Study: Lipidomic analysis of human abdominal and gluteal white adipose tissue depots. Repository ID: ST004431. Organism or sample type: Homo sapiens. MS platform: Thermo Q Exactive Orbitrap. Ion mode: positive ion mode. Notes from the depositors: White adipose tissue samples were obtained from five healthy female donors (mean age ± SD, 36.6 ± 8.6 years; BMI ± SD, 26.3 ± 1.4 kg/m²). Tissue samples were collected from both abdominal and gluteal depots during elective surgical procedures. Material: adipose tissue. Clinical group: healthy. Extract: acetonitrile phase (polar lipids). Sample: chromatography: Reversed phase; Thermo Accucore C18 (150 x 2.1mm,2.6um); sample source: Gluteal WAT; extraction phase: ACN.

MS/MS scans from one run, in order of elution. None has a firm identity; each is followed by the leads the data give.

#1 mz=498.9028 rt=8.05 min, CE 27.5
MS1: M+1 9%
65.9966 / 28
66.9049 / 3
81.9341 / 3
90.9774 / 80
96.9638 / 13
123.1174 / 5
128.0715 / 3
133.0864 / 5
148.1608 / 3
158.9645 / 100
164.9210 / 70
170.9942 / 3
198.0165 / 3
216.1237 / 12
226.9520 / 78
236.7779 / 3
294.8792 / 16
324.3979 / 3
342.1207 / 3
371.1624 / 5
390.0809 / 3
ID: Reads as inorganic or metal-containing ion.

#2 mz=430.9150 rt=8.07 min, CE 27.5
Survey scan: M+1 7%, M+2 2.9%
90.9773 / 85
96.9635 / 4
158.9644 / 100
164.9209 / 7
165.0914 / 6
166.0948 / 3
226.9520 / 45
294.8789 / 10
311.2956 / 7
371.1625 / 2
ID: Probably not a sample metabolite as such: salt cluster ion, C6H6O12Na7+.

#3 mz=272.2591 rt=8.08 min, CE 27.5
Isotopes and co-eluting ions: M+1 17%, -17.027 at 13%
57.0708 / 4 [C4H9+]
58.0660 / 8 [C3H8N+]
62.0610 / 1
71.0863 / 2 [C5H11+]
85.1017 / 1 [C6H13+]
89.9099 / 1
90.0556 / 1 [C3H8NO2+]
90.9774 / 3
95.0863 / 1
96.9627 / 1
96.9657 / 1
104.0712 / 19 [C4H10NO2+]
109.1017 / 1
121.1020 / 1
135.0034 / 1
136.0069 / 1
140.8193 / 1
195.1384 / 1
212.1650 / 2
220.1556 / 1
230.1017 / 1
254.2479 / 1 [C16H32NO+ loss of H2O]
255.1166 / 1
272.2589 / 100 [C16H34NO2+ (precursor)]
ID: [M+H]+ of C16H33NO2; probably 2-(Dodecyldimethylammonio)acetate, CCCCCCCCCCCC[N+](C)(C)CC(=O)[O-] or a near isomer.
Candidates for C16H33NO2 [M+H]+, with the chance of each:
- 2-(Dodecyldimethylammonio)acetate, CCCCCCCCCCCC[N+](C)(C)CC(=O)[O-] 0.72
- other 0.28

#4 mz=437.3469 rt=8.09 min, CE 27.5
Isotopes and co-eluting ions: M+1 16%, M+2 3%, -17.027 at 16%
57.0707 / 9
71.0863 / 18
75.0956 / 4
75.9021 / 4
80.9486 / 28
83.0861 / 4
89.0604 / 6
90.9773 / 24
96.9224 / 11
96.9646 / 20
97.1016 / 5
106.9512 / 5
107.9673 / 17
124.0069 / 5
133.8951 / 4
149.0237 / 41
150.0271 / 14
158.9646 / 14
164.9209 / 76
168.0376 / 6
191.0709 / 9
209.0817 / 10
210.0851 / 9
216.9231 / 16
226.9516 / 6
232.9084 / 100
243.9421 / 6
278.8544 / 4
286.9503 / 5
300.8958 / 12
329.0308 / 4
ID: Composition C26H46NO4+; not identified further. The selected precursor is its M+1 isotope peak.

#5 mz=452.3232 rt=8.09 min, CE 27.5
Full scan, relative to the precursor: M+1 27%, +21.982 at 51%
57.0708 / 13 [C4H9+]
69.0708 / 6 [C5H9+]
71.0862 / 6 [C5H11+]
73.0657 / 4 [C4H9O+]
74.0609 / 8
85.1018 / 4
89.0604 / 100 [C4H9O2+]
95.0866 / 4
96.9642 / 38
101.0965 / 6 [C6H13O+]
107.0709 / 12 [C4H11O3+]
111.0444 / 9 [C6H7O2+]
129.0554 / 4 [C6H9O3+]
133.0863 / 51 [C6H13O3+]
145.1227 / 57 [C8H17O2+]
149.1177 / 17 [C7H17O3+]
151.0971 / 5 [C6H15O4+]
155.0706 / 57 [C8H11O3+]
157.0863 / 11 [C8H13O3+]
163.1333 / 59 [C8H19O3+]
164.9210 / 8
167.1281 / 4
173.0811 / 8 [C8H13O4+]
177.1129 / 10 [C8H17O4+]
180.8952 / 5
217.1071 / 18 [C10H17O5+]
239.1494 / 21 [C10H23O6+]
248.8828 / 7
255.1598 / 14
261.1335 / 7
312.2899 / 6 [C19H38NO2+]
317.0010 / 4
317.1971 / 12
324.4045 / 4
362.2133 / 4
376.1102 / 4
ID: [M+NH4]+ of C22H42O8, probably Bis[2-(2-butoxyethoxy)ethyl] hexandioate, CCCCOCCOCCOC(=O)CCCCC(=O)OCCOCCOCCCC.
Candidates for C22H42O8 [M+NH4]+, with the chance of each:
- Bis[2-(2-butoxyethoxy)ethyl] hexandioate, CCCCOCCOCCOC(=O)CCCCC(=O)OCCOCCOCCCC 0.71
- other 0.29

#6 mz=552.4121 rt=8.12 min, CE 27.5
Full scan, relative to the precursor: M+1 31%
57.0708 / 10 [C4H9+]
69.0707 / 10 [C5H9+]
71.0864 / 5 [C5H11+]
83.0863 / 21 [C6H11+]
85.1019 / 5 [C6H13+]
87.0811 / 3
89.0604 / 58 [C4H9O2+]
91.0580 / 4
93.0706 / 7 [C7H9+]
95.0861 / 15 [C7H11+]
96.9640 / 17
97.1018 / 6 [C7H13+]
107.0709 / 5 [C4H11O3+]
107.0861 / 21 [C8H11+]
109.1018 / 12 [C8H13+]
121.1017 / 19 [C9H13+]
133.0863 / 65 [C6H13O3+]
135.1172 / 100 [C10H15+]
137.1330 / 4
149.1178 / 14 [C7H17O3+]
149.1329 / 14 [C11H17+]
151.0969 / 8 [C6H15O4+]
153.1277 / 8 [C10H17O+]
177.1127 / 16 [C8H17O4+]
191.1799 / 31 [C14H23+]
195.1233 / 11 [C8H19O5+]
222.8792 / 4
223.0638 / 7
232.9087 / 5
239.1494 / 18 [C10H23O6+]
283.1758 / 7 [C12H27O7+]
285.0104 / 5
299.0615 / 4
327.2021 / 5 [C14H31O8+]
355.0703 / 8
415.1292 / 6
ID: Tentative composition C28H58NO9+.

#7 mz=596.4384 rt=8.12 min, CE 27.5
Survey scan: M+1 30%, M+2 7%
57.0707 / 5 [C4H9+]
69.0707 / 8 [C5H9+]
71.0863 / 4
81.0706 / 4
83.0863 / 14 [C6H11+]
85.1019 / 4
87.0811 / 3
89.0604 / 64 [C4H9O2+]
91.0548 / 3
93.0706 / 11 [C7H9+]
95.0862 / 10 [C7H11+]
96.9644 / 8
97.1018 / 4
105.0340 / 4
105.0705 / 4
107.0708 / 7 [C4H11O3+]
107.0861 / 20 [C8H11+]
109.1018 / 13 [C8H13+]
121.1016 / 21 [C9H13+]
121.1229 / 3
123.1173 / 5 [C9H15+]
133.0863 / 58 [C6H13O3+]
135.1172 / 100 [C10H15+]
149.1176 / 13 [C7H17O3+]
149.1329 / 12 [C11H17+]
151.0969 / 8 [C6H15O4+]
153.1278 / 4 [C10H17O+]
177.1127 / 18 [C8H17O4+]
191.1798 / 19 [C14H23+]
195.1234 / 10 [C8H19O5+]
209.1909 / 4 [C14H25O+]
239.1492 / 14 [C10H23O6+]
283.1761 / 14 [C12H27O7+]
327.2014 / 4
356.0480 / 3
371.2296 / 3
ID: Tentative composition C30H62NO10+.

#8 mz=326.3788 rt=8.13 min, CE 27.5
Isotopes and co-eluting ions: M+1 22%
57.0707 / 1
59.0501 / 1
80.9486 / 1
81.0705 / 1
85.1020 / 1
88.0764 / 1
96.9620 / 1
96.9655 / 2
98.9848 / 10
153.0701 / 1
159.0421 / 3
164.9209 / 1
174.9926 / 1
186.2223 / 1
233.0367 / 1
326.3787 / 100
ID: Tentative composition C22H48N+.

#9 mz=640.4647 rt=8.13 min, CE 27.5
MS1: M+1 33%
69.0708 / 7 [C5H9+]
71.0863 / 4
73.0656 / 4
81.0707 / 4 [C6H9+]
83.0863 / 16 [C6H11+]
84.0815 / 9
87.0810 / 3
89.0604 / 57 [C4H9O2+]
93.0705 / 7 [C7H9+]
95.0861 / 9 [C7H11+]
96.9628 / 21
96.9663 / 5
97.1018 / 4 [C7H13+]
107.0708 / 7 [C4H11O3+]
107.0861 / 18 [C8H11+]
109.1017 / 8 [C8H13+]
121.1016 / 19 [C9H13+]
123.1173 / 14 [C9H15+]
133.0863 / 63 [C6H13O3+]
135.1172 / 100 [C10H15+]
149.1178 / 10 [C7H17O3+]
149.1328 / 13 [C11H17+]
164.9204 / 4
166.1595 / 3
177.1125 / 11 [C8H17O4+]
191.1798 / 22 [C14H23+]
195.1233 / 10 [C8H19O5+]
202.1080 / 9 [C9H16NO4+]
209.1902 / 6 [C14H25O+]
216.1235 / 23 [C10H18NO4+]
232.9085 / 9
239.1492 / 7 [C10H23O6+]
283.1758 / 12 [C12H27O7+]
300.8949 / 11
327.2014 / 5 [C14H31O8+]
485.2867 / 4
ID: Tentative composition C32H66NO11+. The call may need more than this one scan.

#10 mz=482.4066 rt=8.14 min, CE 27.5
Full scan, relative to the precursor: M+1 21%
57.0708 / 10 [C4H9+]
69.0707 / 7 [C5H9+]
71.0864 / 10 [C5H11+]
73.0655 / 6 [C4H9O+]
80.9486 / 6
87.0446 / 5 [C4H7O2+]
89.0604 / 100
90.9774 / 9
96.1085 / 4
96.9622 / 8
96.9651 / 8
101.8637 / 4
107.0709 / 6 [C4H11O3+]
121.1228 / 4
123.1173 / 7 [C9H15+]
133.0863 / 97
135.0036 / 4
148.0641 / 3
149.1175 / 23 [C7H17O3+]
154.8031 / 3
164.9209 / 5
170.1696 / 4
177.1124 / 21
195.1231 / 4 [C8H19O5+]
208.9583 / 4
220.9351 / 6
239.1493 / 5 [C10H23O6+]
245.8343 / 3
259.0705 / 3
278.9028 / 3
283.1758 / 24 [C12H27O7+]
340.3212 / 6
ID: C25H56NO7+; most likely C25H52O7 as [M+NH4]+. No structure assigned. Likely class: Organooxygen compounds.
Candidates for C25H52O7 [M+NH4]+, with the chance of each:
- CCCCCCCCCCCCCOCCOCCOCCOCCOCCOCCO 0.15
- CCCCCCCCCCCC(C)OCCOCCOCCOCCOCCOCCO (in silico) 0.08
- other 0.77

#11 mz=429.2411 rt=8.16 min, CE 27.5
57.0708 / 13 [C4H9+]
69.0707 / 4
71.0864 / 12 [C5H11+]
81.0706 / 3
83.0863 / 4 [C6H11+]
85.1019 / 8 [C6H13+]
95.0861 / 5 [C7H11+]
96.9643 / 4
97.1018 / 2
109.1017 / 3
129.0549 / 2
149.0965 / 8 [C10H13O+]
163.1121 / 17 [C11H15O+]
165.0915 / 100 [C10H13O2+]
175.1122 / 6 [C12H15O+]
177.0914 / 10 [C11H13O2+]
179.1072 / 2
187.1122 / 3
189.1277 / 2
191.1071 / 12 [C12H15O2+]
201.1277 / 4 [C14H17O+]
205.1227 / 13 [C13H17O2+]
215.1433 / 2
219.1385 / 8 [C14H19O2+]
233.1540 / 5 [C15H21O2+]
247.1698 / 3
261.1852 / 2
371.1640 / 2
401.3424 / 2
ID: [M+K]+ of C24H38O4; best candidate, uncertain: 9'-Carboxy-alpha-chromanol, Cc1c(C)c2c(c(C)c1O)CCC(C)(CCCC(C)CCCC(C)C(=O)O)O2. A better scan would help confirm this. The spectrum may be mixed.
Candidates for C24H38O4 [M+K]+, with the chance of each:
- 9'-Carboxy-alpha-chromanol, Cc1c(C)c2c(c(C)c1O)CCC(C)(CCCC(C)CCCC(C)C(=O)O)O2 0.56
- other 0.44

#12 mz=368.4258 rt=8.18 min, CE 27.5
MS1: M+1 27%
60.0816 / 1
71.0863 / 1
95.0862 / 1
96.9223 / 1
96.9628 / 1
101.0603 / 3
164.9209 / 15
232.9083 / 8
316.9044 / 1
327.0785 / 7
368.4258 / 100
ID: Tentative composition C25H54N+.

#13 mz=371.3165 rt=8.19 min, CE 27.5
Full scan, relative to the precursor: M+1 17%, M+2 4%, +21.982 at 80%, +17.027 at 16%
57.0708 / 24 [C4H9+]
61.0237 / 3
71.0649 / 3
71.0863 / 34 [C5H11+]
73.0475 / 9
89.0604 / 10
91.0580 / 34
93.1089 / 3
95.1086 / 4
96.9631 / 16
96.9664 / 6
98.9197 / 3
101.0603 / 56 [C5H9O2+]
111.0447 / 37 [C6H7O2+]
114.0737 / 8
129.0551 / 100 [C6H9O3+]
133.0860 / 6
133.1046 / 20
147.0655 / 82 [C6H11O4+]
149.1170 / 4
153.9321 / 3
161.1178 / 4 [C8H17O3+]
166.9169 / 4
171.1019 / 32 [C9H15O3+]
189.1126 / 7 [C9H17O4+]
208.0037 / 3
214.7872 / 3
231.1597 / 7 [C12H23O4+]
268.2639 / 67
285.0103 / 28
310.3118 / 4
313.8992 / 3
329.0851 / 7
340.3902 / 4
345.0677 / 9
355.0698 / 5
ID: [M+H]+ of C22H42O4; best candidate, uncertain: Di(2-ethylhexyl) adipate, CCCCC(CC)COC(=O)CCCCC(=O)OCC(CC)CCCC. Likely class: Fatty Acyls.
Candidates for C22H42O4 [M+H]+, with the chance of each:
- Di(2-ethylhexyl) adipate, CCCCC(CC)COC(=O)CCCCC(=O)OCC(CC)CCCC 0.67
- Dioctyl adipate, CCCCCCCCOC(=O)CCCCC(=O)OCCCCCCCC 0.08
- other 0.25

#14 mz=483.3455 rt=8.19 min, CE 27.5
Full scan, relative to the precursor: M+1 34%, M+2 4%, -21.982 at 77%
57.0708 / 4 [C4H9+]
65.9152 / 3
71.0863 / 8 [C5H11+]
80.9485 / 9
83.0861 / 4 [C6H11+]
87.0449 / 3 [C4H7O2+]
87.0810 / 4 [C5H11O+]
89.0604 / 41
90.0637 / 3
90.9772 / 8
91.0219 / 3
96.9623 / 3
96.9648 / 5
107.0707 / 4 [C4H11O3+]
107.0862 / 5 [C8H11+]
115.0566 / 3
115.9903 / 3
133.0864 / 35
134.0898 / 4
135.1170 / 10 [C10H15+]
149.1176 / 8 [C7H17O3+]
164.9209 / 5
177.1124 / 11
220.9348 / 8
283.1758 / 4
329.1727 / 4 [C18H26NaO4+]
357.1474 / 17
357.4318 / 3
378.0756 / 3
483.3446 / 100 [C29H48NaO4+ (precursor)]
ID: C29H48NaO4+; most likely C29H48O4 as [M+Na]+. No structure assigned. Likely class: Benzene and substituted derivatives. A better scan would help confirm this.
Candidates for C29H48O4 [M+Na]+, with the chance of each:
- 1-O-decyl 2-O-undecyl benzene-1,2-dicarboxylate, CCCCCCCCCCCOC(=O)c1ccccc1C(=O)OCCCCCCCCCC 0.14
- CC(C)CCCCCCCCOC(=O)c1ccccc1C(=O)OCCCCCCCC(C)C 0.05
- other 0.81

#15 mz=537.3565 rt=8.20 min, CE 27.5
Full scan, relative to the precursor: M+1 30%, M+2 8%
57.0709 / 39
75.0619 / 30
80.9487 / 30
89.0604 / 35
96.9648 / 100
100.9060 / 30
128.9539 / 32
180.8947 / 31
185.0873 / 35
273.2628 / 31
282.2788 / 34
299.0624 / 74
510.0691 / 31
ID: Composition C29H54KO6+; not identified further. This ion alone may not settle the call. Much of the strong signal is not assigned to this ion.

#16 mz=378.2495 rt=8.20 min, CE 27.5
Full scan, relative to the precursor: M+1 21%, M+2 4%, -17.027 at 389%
57.0708 / 4 [C4H9+]
83.8818 / 2
89.0604 / 4 [C4H9O2+]
96.9641 / 16
129.0187 / 80 [C5H5O4+]
133.0860 / 2
157.0137 / 8 [C6H5O5+]
158.1353 / 2
164.9209 / 7
185.0813 / 100 [C9H13O4+]
189.0765 / 3
224.8765 / 5
245.1388 / 15 [C12H21O5+]
259.1547 / 9 [C13H23O5+]
304.7325 / 2
310.8521 / 2
ID: [M+NH4]+ of C18H32O7, probably Tributyl citrate, CCCCOC(=O)CC(O)(CC(=O)OCCCC)C(=O)OCCCC. Likely class: Carboxylic acids and derivatives.
Candidates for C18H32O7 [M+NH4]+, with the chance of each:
- Tributyl citrate, CCCCOC(=O)CC(O)(CC(=O)OCCCC)C(=O)OCCCC 0.73
- tris(2-methylpropyl) 2-hydroxypropane-1,2,3-tricarboxylate, CC(C)COC(=O)CC(O)(CC(=O)OCC(C)C)C(=O)OCC(C)C 0.05
- dibutyl 2-(1-butylperoxyethenyl)-2-hydroxybutanedioate, C=C(OOCCCC)C(O)(CC(=O)OCCCC)C(=O)OCCCC 0.03
- other 0.19
